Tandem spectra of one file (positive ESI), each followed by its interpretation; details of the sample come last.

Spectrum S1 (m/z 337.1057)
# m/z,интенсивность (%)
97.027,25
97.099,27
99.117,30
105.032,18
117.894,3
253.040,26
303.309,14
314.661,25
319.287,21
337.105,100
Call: Best ion formula, uncertain: C18H18NaO5+. Another ion of the same compound would help confirm this. Elutes at 2.2 min.

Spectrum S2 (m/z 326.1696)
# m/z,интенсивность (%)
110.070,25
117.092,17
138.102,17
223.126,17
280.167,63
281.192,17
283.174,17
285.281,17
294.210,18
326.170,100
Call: Best ion formula, uncertain: C15H24N3O5+. This scan alone may not settle the call. Elutes at 2.2 min.

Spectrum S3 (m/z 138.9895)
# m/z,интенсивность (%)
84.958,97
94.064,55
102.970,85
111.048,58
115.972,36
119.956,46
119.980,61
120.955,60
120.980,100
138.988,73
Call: Reads as inorganic or metal-containing ion. This scan alone may not settle the call. (p = 0.76). Elutes at 1.2 min.

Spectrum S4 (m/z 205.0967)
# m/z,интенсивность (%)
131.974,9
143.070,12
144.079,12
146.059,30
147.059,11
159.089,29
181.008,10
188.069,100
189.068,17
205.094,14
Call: Likely Tryptophan, NC(Cc1c[nH]c2ccccc12)C(=O)O (C11H12N2O2, [M+H]+). Class: Indoles and derivatives. This scan alone may not settle the call. (p = 0.87). Elutes at 1.4 min.
Annotated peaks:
- 144.079: C10H10N+ loss of CH3NO2
- 146.059: C9H8NO+ loss of C2H5NO
- 188.069: C11H10NO2+ loss of NH3
Chance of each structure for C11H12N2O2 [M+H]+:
- 0.87 Tryptophan, NC(Cc1c[nH]c2ccccc12)C(=O)O
- 0.13 not listed

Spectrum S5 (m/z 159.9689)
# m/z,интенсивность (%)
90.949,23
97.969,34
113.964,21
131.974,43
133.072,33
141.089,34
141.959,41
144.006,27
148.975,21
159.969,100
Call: Best ion formula, uncertain: C4H2NO4S+. This scan alone may not settle the call. Elutes at 1.5 min.

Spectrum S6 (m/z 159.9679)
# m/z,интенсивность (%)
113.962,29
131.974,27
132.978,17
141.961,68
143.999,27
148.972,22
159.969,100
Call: Losses from the precursor: CO to 131.974, CH2O2 to 113.962. No formula scored well. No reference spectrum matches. Elutes at 2.2 min.

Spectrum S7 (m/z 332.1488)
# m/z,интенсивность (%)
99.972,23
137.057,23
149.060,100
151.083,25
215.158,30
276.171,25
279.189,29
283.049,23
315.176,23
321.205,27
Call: Best ion formula, uncertain: C18H22NO5+. This scan alone may not settle the call. Much of the strong signal is not assigned to this ion. Elutes at 2.0 min.

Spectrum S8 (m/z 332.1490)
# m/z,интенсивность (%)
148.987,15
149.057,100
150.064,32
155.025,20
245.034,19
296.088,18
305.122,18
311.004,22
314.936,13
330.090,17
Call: Best ion formula, uncertain: C18H22NO5+. This scan alone may not settle the call. Much of the strong signal is not assigned to this ion. Elutes at 1.0 min.

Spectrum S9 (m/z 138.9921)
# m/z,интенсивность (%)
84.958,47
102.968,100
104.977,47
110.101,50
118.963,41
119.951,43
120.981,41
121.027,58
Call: Reads as inorganic or metal-containing ion. (p = 0.80). Elutes at 0.9 min.

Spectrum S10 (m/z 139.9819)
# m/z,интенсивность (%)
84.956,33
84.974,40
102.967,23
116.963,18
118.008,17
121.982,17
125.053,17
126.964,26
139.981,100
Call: Reads as inorganic or metal-containing ion. This scan alone may not settle the call. (p = 0.62). Elutes at 2.1 min.

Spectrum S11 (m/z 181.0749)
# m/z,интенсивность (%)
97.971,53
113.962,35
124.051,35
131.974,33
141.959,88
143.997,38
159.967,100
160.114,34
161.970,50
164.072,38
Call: Reads as inorganic or metal-containing ion. This scan alone may not settle the call. (p = 0.77). Elutes at 1.8 min.

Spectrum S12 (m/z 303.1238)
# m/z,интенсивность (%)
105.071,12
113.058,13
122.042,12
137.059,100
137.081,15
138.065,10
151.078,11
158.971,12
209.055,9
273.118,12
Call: Best ion formula, uncertain: C17H19O5+. (p = 0.64). Elutes at 2.3 min.
Annotated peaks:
- 105.071: C8H9+ loss of C9H10O5
- 137.059: C8H9O2+ loss of C9H10O3
- 137.081: C5H13O4+ loss of C12H6O

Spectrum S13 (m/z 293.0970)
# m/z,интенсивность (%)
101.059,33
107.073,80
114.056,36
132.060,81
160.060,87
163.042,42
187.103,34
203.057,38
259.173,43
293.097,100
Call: [M+H]+ of C10H16N2O8; best candidate, uncertain: EDTA, O=C(O)CN(CCN(CC(=O)O)CC(=O)O)CC(=O)O. Elutes at 1.4 min.

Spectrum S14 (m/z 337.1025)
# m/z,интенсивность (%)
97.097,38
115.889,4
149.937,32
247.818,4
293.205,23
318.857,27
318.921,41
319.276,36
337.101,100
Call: Best ion formula, uncertain: C18H18NaO5+. Another ion of the same compound would help confirm this. Much of the strong signal is not assigned to this ion. Elutes at 1.2 min.

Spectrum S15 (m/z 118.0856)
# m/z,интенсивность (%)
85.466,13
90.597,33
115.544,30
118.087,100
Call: Best ion formula, uncertain: C5H12NO2+. This scan alone may not settle the call. Elutes at 2.0 min.

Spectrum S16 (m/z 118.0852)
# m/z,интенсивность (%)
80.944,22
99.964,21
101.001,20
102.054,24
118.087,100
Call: Best ion formula, uncertain: C5H12NO2+. This scan alone may not settle the call. Elutes at 1.4 min.

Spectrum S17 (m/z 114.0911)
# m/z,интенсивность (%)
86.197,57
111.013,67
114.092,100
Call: Best ion formula, uncertain: C6H12NO+. Another ion of the same compound would help confirm this. Much of the strong signal is not assigned to this ion. Elutes at 1.0 min.

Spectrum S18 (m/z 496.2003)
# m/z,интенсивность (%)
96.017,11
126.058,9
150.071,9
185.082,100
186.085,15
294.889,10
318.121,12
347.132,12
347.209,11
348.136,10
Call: Likely formula C20H30O13 ([M+NH4]+, ion C20H34NO13+). This scan alone may not settle the call. (p = 0.88). Elutes at 2.3 min.
Annotated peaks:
- 185.082: C9H13O4+
- 347.132: C15H23O9+ loss of C5H11NO4

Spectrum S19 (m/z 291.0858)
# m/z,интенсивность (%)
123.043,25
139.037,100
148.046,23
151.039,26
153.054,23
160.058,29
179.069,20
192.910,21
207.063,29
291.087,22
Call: Likely formula C15H14O6 ([M+H]+, ion C15H15O6+). Much of the strong signal is not assigned to this ion. Elutes at 2.2 min.

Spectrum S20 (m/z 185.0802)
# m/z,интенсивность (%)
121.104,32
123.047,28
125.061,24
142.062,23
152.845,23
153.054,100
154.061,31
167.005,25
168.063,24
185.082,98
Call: Likely formula C9H12O4 ([M+H]+, ion C9H13O4+). Much of the strong signal is not assigned to this ion. Elutes at 2.3 min.

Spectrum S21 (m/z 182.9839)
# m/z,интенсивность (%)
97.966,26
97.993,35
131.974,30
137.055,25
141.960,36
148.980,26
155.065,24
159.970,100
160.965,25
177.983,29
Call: Reads as inorganic or metal-containing ion. (p = 0.80). Elutes at 2.0 min.

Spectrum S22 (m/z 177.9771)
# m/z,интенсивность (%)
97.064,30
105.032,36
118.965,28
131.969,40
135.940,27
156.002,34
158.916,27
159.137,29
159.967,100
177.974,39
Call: Losses from the precursor: H2O to 159.967. No formula scored well. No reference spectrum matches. Elutes at 1.2 min.

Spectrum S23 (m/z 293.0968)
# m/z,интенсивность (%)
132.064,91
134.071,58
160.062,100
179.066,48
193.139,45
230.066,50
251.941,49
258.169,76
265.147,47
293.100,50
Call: [M+H]+ of C10H16N2O8; best candidate, uncertain: EDTA, O=C(O)CN(CCN(CC(=O)O)CC(=O)O)CC(=O)O. Class: Carboxylic acids and derivatives. (p = 0.56). Elutes at 2.3 min.
Annotated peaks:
- 132.064: C5H10NO3+ loss of C5H7NO5
- 179.066: C5H11N2O5+ loss of C5H6O3
- 230.066: C9H12NO6+ loss of CH5NO2
- 293.100: C10H17N2O8+ precursor
Chance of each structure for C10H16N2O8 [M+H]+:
- 0.56 EDTA, O=C(O)CN(CCN(CC(=O)O)CC(=O)O)CC(=O)O
- 0.44 not listed

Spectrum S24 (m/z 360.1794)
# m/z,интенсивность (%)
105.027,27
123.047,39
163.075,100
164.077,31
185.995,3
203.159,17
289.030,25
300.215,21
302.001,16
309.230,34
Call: Best ion formula, uncertain: C20H26NO5+. Much of the strong signal is not assigned to this ion. Elutes at 1.3 min.

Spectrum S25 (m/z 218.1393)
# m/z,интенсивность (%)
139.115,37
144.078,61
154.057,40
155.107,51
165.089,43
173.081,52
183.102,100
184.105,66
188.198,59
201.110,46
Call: Best ion formula, uncertain: C10H20NO4+. Elutes at 2.1 min.

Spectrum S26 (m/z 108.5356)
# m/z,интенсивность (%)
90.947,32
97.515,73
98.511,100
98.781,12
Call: Reads as inorganic or metal-containing ion. This scan alone may not settle the call. (p = 0.75). Elutes at 1.6 min.

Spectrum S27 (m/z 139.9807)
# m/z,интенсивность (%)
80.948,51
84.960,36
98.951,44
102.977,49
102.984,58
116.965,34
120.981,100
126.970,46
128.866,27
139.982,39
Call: Reads as inorganic or metal-containing ion. (p = 0.80). Elutes at 1.5 min.

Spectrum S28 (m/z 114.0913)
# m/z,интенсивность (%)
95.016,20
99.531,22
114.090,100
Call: Best ion formula, uncertain: C6H12NO+. This scan alone may not settle the call. Elutes at 0.9 min.

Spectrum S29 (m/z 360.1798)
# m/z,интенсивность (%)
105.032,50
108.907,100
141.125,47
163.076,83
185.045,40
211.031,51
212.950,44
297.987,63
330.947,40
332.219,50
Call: Best ion formula, uncertain: C20H26NO5+. This scan alone may not settle the call. Much of the strong signal is not assigned to this ion. Elutes at 1.6 min.

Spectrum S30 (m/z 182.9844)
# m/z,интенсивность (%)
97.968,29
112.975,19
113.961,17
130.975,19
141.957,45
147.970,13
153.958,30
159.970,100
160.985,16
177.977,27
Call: Reads as inorganic or metal-containing ion. This scan alone may not settle the call. (p = 0.78). Elutes at 1.1 min.

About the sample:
Organism: Homo sapiens
Mass spectrometer: maXis
Sample metadata: time: week 9; treatment: personal products resumed; material: skin swab, Armpit; clinical group: healthy; method: C18 positive ESI, maXis Q-TOF
Project: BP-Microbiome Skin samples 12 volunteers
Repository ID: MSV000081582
